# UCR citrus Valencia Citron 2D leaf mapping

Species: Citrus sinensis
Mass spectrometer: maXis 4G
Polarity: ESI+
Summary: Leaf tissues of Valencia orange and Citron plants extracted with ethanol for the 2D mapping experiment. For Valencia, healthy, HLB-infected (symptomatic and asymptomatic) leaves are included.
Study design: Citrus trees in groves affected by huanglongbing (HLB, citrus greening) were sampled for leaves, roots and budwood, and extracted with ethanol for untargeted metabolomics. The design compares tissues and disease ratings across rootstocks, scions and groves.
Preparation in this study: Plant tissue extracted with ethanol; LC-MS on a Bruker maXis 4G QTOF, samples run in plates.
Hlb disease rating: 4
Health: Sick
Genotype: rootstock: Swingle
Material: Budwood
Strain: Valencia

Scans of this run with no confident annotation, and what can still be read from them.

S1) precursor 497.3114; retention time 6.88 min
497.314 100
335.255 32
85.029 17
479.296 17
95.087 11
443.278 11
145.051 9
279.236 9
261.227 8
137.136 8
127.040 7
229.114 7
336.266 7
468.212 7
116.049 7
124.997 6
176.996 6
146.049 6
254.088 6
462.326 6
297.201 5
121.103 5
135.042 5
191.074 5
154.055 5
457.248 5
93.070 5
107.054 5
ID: The ion is C27H45O8+. This scan alone may not settle the call.

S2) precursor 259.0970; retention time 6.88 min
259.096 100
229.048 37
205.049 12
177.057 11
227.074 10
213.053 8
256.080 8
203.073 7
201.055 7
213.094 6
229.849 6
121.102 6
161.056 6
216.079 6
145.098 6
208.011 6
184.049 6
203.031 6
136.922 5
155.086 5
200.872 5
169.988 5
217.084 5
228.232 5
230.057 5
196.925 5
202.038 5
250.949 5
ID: The ion is C15H15O4+.

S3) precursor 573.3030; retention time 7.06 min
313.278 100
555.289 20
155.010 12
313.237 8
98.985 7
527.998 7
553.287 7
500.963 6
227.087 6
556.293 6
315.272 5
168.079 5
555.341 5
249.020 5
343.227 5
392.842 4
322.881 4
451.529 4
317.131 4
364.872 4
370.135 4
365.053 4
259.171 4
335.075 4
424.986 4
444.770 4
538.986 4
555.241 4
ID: Ion formula probably C25H50O12P+. This scan alone may not settle the call. Much of the strong signal is not assigned to this ion.

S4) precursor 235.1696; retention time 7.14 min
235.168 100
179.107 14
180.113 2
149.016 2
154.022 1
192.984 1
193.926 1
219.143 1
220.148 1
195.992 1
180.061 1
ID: Ion formula probably C15H23O2+. This scan alone may not settle the call.
Peak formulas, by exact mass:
- 235.168 C15H23O2+ (precursor)
- 179.107 C11H15O2+ (loss of C4H8)

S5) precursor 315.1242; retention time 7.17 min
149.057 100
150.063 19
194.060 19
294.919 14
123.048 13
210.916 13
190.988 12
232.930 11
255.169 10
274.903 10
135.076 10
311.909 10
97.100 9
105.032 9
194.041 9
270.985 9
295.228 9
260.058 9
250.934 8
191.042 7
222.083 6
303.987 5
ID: Ion formula probably C18H19O5+. This scan alone may not settle the call. Much of the strong signal is not assigned to this ion.

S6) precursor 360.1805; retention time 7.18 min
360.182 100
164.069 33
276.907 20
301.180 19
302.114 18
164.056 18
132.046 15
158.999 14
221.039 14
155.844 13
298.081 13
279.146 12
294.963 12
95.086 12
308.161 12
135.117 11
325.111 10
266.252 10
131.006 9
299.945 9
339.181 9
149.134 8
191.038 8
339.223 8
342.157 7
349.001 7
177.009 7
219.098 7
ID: Ion formula probably C20H26NO5+.

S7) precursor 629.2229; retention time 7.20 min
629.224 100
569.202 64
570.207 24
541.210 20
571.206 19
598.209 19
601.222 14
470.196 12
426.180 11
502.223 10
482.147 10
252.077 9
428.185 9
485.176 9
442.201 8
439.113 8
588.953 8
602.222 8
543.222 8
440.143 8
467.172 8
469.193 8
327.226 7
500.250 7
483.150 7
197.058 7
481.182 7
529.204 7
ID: Precursor loses C2H4O2 to 569.202, C3H2O3 to 543.222.

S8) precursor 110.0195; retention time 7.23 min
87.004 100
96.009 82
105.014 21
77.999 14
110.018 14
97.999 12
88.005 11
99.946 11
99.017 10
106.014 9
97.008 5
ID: Likely magnesium adduct ion: MgC2H7O2Na+. This scan alone may not settle the call.

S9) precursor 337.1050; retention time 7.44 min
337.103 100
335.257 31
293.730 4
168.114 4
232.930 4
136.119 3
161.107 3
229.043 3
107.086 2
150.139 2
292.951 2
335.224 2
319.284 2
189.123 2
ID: By mass alone: 161.107 C10H13N2+, 107.086 C8H11+.

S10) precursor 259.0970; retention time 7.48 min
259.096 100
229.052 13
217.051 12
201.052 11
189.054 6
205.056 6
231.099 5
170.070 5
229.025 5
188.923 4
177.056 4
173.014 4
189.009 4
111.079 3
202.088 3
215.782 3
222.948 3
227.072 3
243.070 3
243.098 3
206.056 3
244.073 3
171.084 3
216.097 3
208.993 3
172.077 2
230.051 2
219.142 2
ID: Ion formula probably C15H15O4+.

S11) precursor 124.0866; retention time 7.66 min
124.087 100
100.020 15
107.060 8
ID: Ion formula probably C6H10N3+. This scan alone may not settle the call.

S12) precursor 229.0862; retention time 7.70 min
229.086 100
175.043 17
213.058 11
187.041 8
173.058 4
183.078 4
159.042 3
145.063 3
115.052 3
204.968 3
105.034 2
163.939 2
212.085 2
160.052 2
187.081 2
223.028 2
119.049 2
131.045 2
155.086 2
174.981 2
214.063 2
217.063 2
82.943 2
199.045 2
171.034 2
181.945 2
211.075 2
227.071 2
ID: The ion is C14H13O3+.

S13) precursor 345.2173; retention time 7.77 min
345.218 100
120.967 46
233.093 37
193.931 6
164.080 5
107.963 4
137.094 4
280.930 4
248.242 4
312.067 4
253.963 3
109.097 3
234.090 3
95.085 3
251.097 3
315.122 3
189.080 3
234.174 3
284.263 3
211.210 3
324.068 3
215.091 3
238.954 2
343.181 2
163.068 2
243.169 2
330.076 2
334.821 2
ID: Ion formula probably C16H35NaO4P+.

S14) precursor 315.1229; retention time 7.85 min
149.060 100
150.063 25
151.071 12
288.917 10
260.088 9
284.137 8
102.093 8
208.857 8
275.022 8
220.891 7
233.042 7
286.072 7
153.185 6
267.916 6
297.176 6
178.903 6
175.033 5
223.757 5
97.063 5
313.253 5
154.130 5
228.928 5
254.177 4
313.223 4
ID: Ion formula probably C18H19O5+.
Chance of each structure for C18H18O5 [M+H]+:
- Diethylene glycol dibenzoate, O=C(OCCOCCOC(=O)c1ccccc1)c1ccccc1, p=12%
- 3-(3,4-dimethoxyphenyl)-7-methoxy-2,3-dihydrochromen-4-one, COc1ccc2c(c1)OCC(c1ccc(OC)c(OC)c1)C2=O, p=4%
- something else, p=84%
Peak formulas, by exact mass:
- 149.060 C9H9O2+ (loss of C9H10O3)

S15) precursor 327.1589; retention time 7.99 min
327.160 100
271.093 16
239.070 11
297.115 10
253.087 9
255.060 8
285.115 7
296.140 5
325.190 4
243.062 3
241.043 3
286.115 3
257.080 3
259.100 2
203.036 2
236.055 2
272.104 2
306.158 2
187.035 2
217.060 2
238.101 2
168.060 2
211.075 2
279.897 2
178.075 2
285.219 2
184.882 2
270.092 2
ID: The ion is C20H23O4+.

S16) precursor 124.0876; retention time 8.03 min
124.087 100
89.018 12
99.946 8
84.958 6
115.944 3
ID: Ion formula probably C6H10N3+. This scan alone may not settle the call.

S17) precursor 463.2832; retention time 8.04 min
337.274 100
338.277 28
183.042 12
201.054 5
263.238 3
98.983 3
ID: [M+H]+ of C23H43O7P; a weak lead is CCCCCC=CCC=CCCCCCCCC(=O)OCC(O)COP(=O)(O)OCC or something close to it. This scan alone may not settle the call.
Chance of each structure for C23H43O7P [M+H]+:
- CCCCCC=CCC=CCCCCCCCC(=O)OCC(O)COP(=O)(O)OCC, p=66%
- something else, p=34%
Peak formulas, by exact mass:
- 337.274 C21H37O3+ (loss of C2H7O4P)
- 183.042 C5H12O5P+

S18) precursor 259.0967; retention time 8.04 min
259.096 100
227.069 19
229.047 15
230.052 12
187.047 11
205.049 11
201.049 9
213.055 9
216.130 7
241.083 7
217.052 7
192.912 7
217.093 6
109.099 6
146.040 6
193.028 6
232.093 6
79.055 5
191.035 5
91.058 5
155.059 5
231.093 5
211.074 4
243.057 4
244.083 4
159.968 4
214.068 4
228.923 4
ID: Ion formula probably C15H15O4+.

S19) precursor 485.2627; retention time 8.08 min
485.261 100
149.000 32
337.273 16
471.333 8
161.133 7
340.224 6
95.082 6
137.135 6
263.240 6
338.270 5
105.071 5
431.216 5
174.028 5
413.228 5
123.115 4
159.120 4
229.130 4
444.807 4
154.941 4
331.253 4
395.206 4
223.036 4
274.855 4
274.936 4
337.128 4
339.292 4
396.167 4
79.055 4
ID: By mass alone: 161.133 C12H17+, 79.055 C6H7+.
